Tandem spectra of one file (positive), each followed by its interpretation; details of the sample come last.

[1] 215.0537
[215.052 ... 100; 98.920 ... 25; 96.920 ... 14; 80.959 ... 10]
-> Ion formula C7H12NaO6+; adduct and structure open. This ion alone may not settle the call. Elutes at 1.3 min.

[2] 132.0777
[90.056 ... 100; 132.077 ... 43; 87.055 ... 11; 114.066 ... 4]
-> Losses from the precursor: CH3NO to 87.055. [M+H]+ of C4H9N3O2, probably Creatine, CN(CC(=O)O)C(=N)N. (p = 0.86). Elutes at 1.3 min.
Ranked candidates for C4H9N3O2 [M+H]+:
  Creatine, CN(CC(=O)O)C(=N)N, p=0.86
  none of these, p=0.14

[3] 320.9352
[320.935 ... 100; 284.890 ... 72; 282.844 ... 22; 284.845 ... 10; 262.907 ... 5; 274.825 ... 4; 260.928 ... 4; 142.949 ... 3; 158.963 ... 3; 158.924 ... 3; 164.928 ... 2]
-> Reads as inorganic or metal-containing ion. (p = 0.80). Elutes at 1.6 min.

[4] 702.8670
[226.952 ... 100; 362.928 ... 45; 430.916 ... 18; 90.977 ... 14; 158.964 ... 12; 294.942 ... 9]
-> Reads as salt cluster ion (C10H10O20Na11+). (p = 0.89). Elutes at 1.1 min.

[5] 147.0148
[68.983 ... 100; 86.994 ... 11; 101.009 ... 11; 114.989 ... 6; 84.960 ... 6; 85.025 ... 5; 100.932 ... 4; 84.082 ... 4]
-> Reads as inorganic or metal-containing ion. (p = 0.80). Elutes at 1.0 min.

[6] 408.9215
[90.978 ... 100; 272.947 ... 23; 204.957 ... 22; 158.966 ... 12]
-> Reads as inorganic or metal-containing ion. (p = 0.80). Elutes at 1.1 min.

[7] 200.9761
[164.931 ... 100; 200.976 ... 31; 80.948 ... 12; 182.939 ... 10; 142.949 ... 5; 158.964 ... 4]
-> Reads as inorganic or metal-containing ion. (p = 0.80). Elutes at 1.6 min.

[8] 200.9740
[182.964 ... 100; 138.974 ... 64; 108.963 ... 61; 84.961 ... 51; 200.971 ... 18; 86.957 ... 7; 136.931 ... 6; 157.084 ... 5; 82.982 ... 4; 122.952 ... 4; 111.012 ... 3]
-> Reads as inorganic or metal-containing ion. (p = 0.80). Elutes at 1.1 min.

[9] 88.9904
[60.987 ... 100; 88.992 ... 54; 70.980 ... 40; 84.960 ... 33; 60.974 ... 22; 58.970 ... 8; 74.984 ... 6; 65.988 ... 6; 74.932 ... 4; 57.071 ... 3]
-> Reads as inorganic or metal-containing ion. (p = 0.80). Elutes at 0.4 min.

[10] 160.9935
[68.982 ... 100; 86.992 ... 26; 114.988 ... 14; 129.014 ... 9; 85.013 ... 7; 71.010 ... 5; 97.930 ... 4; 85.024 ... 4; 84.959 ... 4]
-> Reads as inorganic or metal-containing ion. (p = 0.80). Elutes at 1.0 min.

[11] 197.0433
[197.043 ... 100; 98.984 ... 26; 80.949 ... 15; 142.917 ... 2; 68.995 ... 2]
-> Best ion formula, uncertain: C7H10NaO5+. (p = 0.51). Elutes at 1.5 min.

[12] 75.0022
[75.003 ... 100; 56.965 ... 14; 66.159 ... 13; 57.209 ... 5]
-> Reads as inorganic or metal-containing ion. A better scan would help confirm this. (p = 0.78). Elutes at 1.0 min.

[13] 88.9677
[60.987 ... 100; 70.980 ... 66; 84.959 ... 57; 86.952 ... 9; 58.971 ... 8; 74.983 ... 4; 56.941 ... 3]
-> Reads as inorganic or metal-containing ion. (p = 0.80). Elutes at 0.3 min.

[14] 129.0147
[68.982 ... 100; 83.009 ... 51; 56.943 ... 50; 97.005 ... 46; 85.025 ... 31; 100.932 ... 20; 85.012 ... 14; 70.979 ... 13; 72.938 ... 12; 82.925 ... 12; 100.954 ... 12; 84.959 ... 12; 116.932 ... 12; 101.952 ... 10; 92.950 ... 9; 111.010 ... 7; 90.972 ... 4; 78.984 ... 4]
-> Reads as inorganic or metal-containing ion. (p = 0.80). Elutes at 1.0 min.

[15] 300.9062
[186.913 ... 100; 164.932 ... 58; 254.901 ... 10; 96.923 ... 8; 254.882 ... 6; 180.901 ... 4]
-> Reads as inorganic or metal-containing ion. (p = 0.80). Elutes at 1.1 min.

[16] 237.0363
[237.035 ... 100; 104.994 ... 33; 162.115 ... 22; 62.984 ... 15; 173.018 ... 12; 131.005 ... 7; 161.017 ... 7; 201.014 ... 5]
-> Losses from the precursor: 2 H2O to 201.014, C5H8O4 to 104.994. Elutes at 1.4 min.

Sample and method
Sample origin: Mus musculus
MS platform: 6545 Q-TOF LC/MS
Latitude and longitude as deposited: 40.00 N, 83.02 W
Material: bronchoalveolar lavage fluid
Health: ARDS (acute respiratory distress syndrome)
Treatment: IL-10 engineered extracellular vesicles
Extract: chloroform-methanol-water (1:3:1)
Project: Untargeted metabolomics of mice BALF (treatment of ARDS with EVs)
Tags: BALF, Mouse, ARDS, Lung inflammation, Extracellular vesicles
